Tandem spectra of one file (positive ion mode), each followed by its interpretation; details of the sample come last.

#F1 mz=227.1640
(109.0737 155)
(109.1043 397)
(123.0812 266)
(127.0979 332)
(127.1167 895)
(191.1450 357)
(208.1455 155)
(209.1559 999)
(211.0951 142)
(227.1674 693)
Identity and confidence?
Neutral losses: H2O to 209.1559, 2 H2O to 191.1450. It comes off at 3.0 min.

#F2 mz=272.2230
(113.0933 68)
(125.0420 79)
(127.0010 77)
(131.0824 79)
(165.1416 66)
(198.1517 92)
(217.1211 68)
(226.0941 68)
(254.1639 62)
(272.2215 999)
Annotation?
Best ion formula, uncertain: C15H30NO3+. This scan alone may not settle the call. It comes off at 3.2 min.

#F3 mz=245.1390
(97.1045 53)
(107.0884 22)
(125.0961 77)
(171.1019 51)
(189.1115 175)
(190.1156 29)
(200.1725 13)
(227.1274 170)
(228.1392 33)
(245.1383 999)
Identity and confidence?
The ion is C12H21O5+. It comes off at 3.0 min.
Peak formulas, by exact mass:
125.0961: C8H13O+
171.1019: C9H15O3+
189.1115: C9H17O4+
227.1274: C12H19O4+
245.1383: precursor

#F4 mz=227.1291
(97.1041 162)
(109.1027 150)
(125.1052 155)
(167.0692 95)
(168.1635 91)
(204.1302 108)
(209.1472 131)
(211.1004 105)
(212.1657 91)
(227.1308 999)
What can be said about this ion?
Small ions: 109.1027 C8H13+. It comes off at 3.0 min.

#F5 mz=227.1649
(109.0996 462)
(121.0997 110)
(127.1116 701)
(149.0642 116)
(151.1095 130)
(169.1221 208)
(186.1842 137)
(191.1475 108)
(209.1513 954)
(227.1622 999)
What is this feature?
Ion C13H23O3+, likely [M+H]+ of C13H22O3; structure open. This scan alone may not settle the call. It comes off at 3.0 min.
Peak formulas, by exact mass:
109.0996: C8H13+
121.0997: C9H13+
127.1116: C8H15O+
169.1221: C10H17O2+
227.1622: precursor
Possible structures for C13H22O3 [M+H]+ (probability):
6,6-dimethyl-2,5,10-undecanetrione, CC(=O)CCCC(C)(C)C(=O)CCC(C)=O (22%)
other (78%)

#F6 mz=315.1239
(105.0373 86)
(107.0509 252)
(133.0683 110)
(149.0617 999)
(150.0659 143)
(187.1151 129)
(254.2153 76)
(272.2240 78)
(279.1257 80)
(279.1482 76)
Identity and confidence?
The ion is C18H19O5+. This scan alone may not settle the call. Much of the strong signal is not assigned to this ion. It comes off at 3.2 min.

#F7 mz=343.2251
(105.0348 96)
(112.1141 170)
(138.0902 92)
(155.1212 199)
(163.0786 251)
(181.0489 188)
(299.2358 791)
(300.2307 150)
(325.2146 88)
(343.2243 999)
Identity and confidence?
Neutral losses: H2O to 325.2146, CO2 to 299.2358. It comes off at 2.9 min.

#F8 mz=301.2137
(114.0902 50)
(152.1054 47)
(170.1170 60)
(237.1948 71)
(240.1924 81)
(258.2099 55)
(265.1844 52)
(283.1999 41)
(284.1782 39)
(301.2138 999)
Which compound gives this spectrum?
Neutral losses: HNCO to 258.2099. It comes off at 2.9 min.

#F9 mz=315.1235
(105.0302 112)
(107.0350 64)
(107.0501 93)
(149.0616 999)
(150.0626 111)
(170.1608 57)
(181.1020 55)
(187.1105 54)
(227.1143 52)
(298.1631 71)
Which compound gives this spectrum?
[M+H]+ of C18H18O5, probably Diethylene glycol dibenzoate, O=C(OCCOCCOC(=O)c1ccccc1)c1ccccc1. This scan alone may not settle the call. It comes off at 3.2 min.
Peak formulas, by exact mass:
107.0350: C3H7O4+
107.0501: C7H7O+ (piece *C(=O)c1ccccc1)
149.0616: C9H9O2+ (piece *CCOC(=O)c1ccccc1)
181.1020: C14H13+
187.1105: C13H15O+
Possible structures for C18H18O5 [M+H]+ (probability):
Diethylene glycol dibenzoate, O=C(OCCOCCOC(=O)c1ccccc1)c1ccccc1 (84%)
other (16%)

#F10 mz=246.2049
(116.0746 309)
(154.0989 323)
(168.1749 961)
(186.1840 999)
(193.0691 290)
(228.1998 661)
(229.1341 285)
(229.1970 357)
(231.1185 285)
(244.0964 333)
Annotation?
Neutral losses: C2H4O2 to 186.1840. Small ions: 168.1749 C11H22N+. It comes off at 3.0 min.

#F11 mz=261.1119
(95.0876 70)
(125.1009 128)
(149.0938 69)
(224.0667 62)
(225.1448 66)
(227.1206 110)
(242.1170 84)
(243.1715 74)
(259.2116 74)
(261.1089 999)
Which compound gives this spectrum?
Not annotated. It comes off at 3.1 min.

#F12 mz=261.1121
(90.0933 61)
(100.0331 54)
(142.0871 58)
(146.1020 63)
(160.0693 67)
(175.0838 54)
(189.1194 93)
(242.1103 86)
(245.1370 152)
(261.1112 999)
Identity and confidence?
Best ion formula, uncertain: C13H18NaO4+. This ion alone may not settle the call. It comes off at 3.1 min.

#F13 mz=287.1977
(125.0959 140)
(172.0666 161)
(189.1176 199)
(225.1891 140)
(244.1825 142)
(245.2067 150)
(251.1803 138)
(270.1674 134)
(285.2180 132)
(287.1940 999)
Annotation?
Unknown. It comes off at 2.8 min.

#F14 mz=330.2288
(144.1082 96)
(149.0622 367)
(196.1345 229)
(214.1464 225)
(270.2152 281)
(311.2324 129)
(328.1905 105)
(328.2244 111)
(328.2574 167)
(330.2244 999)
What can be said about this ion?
Best ion formula, uncertain: C17H32NO5+. This scan alone may not settle the call. It comes off at 3.3 min.

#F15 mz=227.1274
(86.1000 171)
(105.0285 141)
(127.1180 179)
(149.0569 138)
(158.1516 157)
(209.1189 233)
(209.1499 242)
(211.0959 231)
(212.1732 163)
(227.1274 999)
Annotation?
The ion is C12H19O4+. This scan alone may not settle the call. It comes off at 2.8 min.

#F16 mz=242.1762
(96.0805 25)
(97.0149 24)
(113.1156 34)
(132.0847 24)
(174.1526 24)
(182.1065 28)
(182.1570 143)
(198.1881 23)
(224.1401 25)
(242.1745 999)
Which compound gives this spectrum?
Neutral losses: CO2 to 198.1881, C2H4O2 to 182.1570. It comes off at 3.2 min.

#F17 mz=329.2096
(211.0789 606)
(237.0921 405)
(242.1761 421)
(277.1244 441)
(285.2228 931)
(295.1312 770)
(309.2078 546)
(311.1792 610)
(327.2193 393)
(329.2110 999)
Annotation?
Best ion formula, uncertain: C21H29O3+. Much of the strong signal is not assigned to this ion. It comes off at 2.8 min.

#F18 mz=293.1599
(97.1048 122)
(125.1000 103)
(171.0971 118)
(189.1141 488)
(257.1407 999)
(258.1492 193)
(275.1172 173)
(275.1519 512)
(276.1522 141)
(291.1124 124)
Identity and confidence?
Neutral losses: H2O to 275.1519, 2 H2O to 257.1407. Ranked ion formulas (unconfirmed): C13H25O7+, score 0.63; C14H21N4O3+, score 0.36. Top candidate: [M+H]+ of C13H24O7. Under C13H25O7+: assigned ions: 275.1519 C13H23O6+, 257.1407 C13H21O5+, 189.1141 C9H17O4+. It comes off at 2.8 min.

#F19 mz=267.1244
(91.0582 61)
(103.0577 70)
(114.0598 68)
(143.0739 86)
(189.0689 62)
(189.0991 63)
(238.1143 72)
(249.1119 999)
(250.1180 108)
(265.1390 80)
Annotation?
Tentatively fepitrizol, Cn1nc(-c2cccnc2)nc1-c1ccccc1CO (C15H14N4O, [M+H]+). This scan alone may not settle the call. It comes off at 2.9 min.
Peak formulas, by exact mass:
249.1119: C15H13N4+
Possible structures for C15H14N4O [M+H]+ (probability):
fepitrizol, Cn1nc(-c2cccnc2)nc1-c1ccccc1CO (66%)
other (34%)

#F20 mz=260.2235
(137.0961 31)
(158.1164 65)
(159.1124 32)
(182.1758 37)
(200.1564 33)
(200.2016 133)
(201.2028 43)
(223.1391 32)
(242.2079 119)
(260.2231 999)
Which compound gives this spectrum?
Best ion formula, uncertain: C14H30NO3+. It comes off at 3.3 min.

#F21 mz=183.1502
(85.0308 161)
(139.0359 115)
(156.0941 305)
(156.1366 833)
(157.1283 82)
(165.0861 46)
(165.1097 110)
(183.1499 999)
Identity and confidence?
Best ion formula, uncertain: C10H19N2O+. This scan alone may not settle the call. Much of the strong signal is not assigned to this ion. It comes off at 3.3 min.

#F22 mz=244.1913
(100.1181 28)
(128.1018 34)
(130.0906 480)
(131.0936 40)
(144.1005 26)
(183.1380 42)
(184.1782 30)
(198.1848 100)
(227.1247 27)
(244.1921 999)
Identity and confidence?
Best ion formula, uncertain: C13H26NO3+. It comes off at 3.2 min.

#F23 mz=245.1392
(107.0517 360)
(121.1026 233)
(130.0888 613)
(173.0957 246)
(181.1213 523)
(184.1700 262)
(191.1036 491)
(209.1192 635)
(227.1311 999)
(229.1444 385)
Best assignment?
Neutral losses: H2O to 227.1311, 2 H2O to 209.1192. Small ions: 121.1026 C9H13+. It comes off at 3.2 min.

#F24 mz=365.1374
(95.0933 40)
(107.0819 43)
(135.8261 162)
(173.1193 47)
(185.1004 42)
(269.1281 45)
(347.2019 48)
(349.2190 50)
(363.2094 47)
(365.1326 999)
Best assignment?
The ion is C20H22NaO5+. This ion alone may not settle the call. It comes off at 3.0 min.

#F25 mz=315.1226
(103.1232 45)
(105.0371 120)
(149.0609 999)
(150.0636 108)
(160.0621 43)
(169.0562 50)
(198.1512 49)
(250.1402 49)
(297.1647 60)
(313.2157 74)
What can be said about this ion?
Ion C18H19O5+, likely [M+H]+ of C18H18O5; structure open. This scan alone may not settle the call. It comes off at 3.1 min.
Peak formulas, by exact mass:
149.0609: C9H9O2+
Possible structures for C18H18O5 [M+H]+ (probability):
4'-Hydroxyenterolactone, O=C1OCC(Cc2ccc(O)c(O)c2)C1Cc1cccc(O)c1 (6%)
2'-Hydroxyenterolactone, O=C1OCC(Cc2cccc(O)c2O)C1Cc1cccc(O)c1 (5%)
6'-Hydroxyenterolactone, O=C1OCC(Cc2cc(O)ccc2O)C1Cc1cccc(O)c1 (4%)
other (85%)

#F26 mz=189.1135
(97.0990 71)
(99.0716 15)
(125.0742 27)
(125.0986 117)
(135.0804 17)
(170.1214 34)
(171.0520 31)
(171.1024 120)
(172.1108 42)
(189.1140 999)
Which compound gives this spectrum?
Ion C9H17O4+, likely [M+H]+ of C9H16O4; structure open. It comes off at 3.1 min.

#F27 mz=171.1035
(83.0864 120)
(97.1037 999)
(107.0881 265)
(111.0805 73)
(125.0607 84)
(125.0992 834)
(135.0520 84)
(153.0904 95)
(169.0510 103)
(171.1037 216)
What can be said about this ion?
Neutral losses: CH2O2 to 125.0992, CH2O2 + H2O to 107.0881, C2H2O3 to 97.1037. Small ions: 83.0864 C6H11+. It comes off at 3.1 min.

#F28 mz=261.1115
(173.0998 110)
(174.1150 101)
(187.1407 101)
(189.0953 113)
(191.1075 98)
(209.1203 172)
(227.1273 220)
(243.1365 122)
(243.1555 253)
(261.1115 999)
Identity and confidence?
Best ion formula, uncertain: C13H18NaO4+. This ion alone may not settle the call. Much of the strong signal is not assigned to this ion. It comes off at 3.2 min.

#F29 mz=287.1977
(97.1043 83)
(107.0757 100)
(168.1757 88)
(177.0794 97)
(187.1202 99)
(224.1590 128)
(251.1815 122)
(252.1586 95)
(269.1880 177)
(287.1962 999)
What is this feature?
Neutral losses: H2O to 269.1880. Small ions: 168.1757 C11H22N+. It comes off at 2.7 min.

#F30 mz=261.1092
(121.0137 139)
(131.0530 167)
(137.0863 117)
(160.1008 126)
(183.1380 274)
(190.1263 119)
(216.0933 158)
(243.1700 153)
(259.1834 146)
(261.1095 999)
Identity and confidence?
Best ion formula, uncertain: C13H18NaO4+. This ion alone may not settle the call. Much of the strong signal is not assigned to this ion. It comes off at 3.2 min.

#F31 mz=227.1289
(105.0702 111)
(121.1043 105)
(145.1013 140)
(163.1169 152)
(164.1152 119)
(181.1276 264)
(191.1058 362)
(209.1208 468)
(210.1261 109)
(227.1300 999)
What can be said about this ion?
The ion is C12H19O4+. This scan alone may not settle the call. It comes off at 3.2 min.

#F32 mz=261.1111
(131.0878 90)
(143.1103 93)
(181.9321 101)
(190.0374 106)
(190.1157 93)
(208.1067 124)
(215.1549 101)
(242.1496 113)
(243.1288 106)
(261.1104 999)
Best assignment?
Best ion formula, uncertain: C13H18NaO4+. This ion alone may not settle the call. It comes off at 2.7 min.

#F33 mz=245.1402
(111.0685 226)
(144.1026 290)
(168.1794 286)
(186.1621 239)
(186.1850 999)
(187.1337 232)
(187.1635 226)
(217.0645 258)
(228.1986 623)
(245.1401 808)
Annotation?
Best ion formula, uncertain: C12H21O5+. This scan alone may not settle the call. Much of the strong signal is not assigned to this ion. It comes off at 2.9 min.

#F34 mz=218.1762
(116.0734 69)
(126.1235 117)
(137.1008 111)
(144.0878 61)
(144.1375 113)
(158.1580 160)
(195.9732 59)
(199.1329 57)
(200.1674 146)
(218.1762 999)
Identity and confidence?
The ion is C11H24NO3+. This scan alone may not settle the call. It comes off at 2.8 min.

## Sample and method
Species: Homo sapiens
Instrument: maXis
Material: skin swab
Clinical group: deceased
Treatment: decomposition of donor body outdoors
Method: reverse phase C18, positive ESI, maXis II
Extract: 80% methanol
Project: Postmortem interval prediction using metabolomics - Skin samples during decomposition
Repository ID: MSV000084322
